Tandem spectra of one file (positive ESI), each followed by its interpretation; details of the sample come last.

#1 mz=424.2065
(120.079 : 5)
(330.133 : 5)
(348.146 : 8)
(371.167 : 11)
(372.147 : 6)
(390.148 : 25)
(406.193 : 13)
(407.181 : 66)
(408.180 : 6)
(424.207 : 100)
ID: Mass differences fit NH3 to 407.181, H2O to 406.193. Candidate ion formulas, none certain: C24H30N3O2S+ (score 0.76, explains 71%). Top candidate: [M+H]+ of C24H29N3O2S. Under C24H30N3O2S+: peaks explained: 407.181 C24H27N2O2S+, 406.193 C24H28N3OS+, 372.147 C23H22N3S+, 330.133 C22H20NS+, 120.079 C8H10N+. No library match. Observed at 9.6 min.

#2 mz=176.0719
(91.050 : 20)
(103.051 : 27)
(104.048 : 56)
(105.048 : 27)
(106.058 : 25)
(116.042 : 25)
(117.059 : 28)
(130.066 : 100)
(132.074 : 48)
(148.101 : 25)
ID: Likely formula C10H9NO2 ([M+H]+, ion C10H10NO2+). Much of the strong signal is not assigned to this ion. Observed at 10.0 min.

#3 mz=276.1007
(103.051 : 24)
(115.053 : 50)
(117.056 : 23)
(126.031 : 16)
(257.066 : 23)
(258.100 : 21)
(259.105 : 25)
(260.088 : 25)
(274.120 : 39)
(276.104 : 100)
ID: Formula: undetermined. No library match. Observed at 10.2 min.

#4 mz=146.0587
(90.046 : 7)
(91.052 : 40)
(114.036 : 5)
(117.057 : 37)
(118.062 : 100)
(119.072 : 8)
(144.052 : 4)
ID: Ion formula C9H8NO+; adduct and structure open. This scan alone may not settle the call. Observed at 9.9 min.

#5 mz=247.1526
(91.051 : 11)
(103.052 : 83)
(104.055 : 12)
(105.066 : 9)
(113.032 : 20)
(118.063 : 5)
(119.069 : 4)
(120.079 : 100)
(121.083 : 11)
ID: Candidate ion formulas, none certain: C12H23O5+ (score 0.34, explains 43%). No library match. Observed at 10.2 min.

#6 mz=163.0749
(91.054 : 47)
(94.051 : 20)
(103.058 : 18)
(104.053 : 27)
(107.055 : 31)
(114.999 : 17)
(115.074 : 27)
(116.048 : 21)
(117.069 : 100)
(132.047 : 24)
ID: Likely formula C10H10O2 ([M+H]+, ion C10H11O2+). Observed at 9.7 min.

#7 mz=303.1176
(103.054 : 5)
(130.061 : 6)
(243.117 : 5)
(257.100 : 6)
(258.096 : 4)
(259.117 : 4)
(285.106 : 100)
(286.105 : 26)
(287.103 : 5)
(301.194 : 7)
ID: Mass differences fit H2O to 285.106. Candidate ion formulas, none certain: C12H19N2O7+ (score 0.39, explains 70%). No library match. Observed at 10.0 min.

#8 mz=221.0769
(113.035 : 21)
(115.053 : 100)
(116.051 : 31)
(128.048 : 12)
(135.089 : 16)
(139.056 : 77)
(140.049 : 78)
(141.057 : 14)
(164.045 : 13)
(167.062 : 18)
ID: Candidate ion formulas, none certain: C11H13N2OS+ (score 0.57, explains 72%). Top candidate: [M+H]+ of C11H12N2OS. Under C11H13N2OS+: main product ions: 140.049 C10H6N+, 139.056 C8H11S+, 128.048 C9H6N+, 115.053 C9H7+. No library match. Observed at 9.7 min.

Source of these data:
Species: Bacteria (unidentified marine isolate)
MS platform: micrOTOF-Q II
Sample: insecticidal activity class: C; material: bacterial culture extract; method: C18 reverse phase, ESI positive, micrOTOF-Q II; extract: ethyl acetate; medium: A1 liquid medium
Data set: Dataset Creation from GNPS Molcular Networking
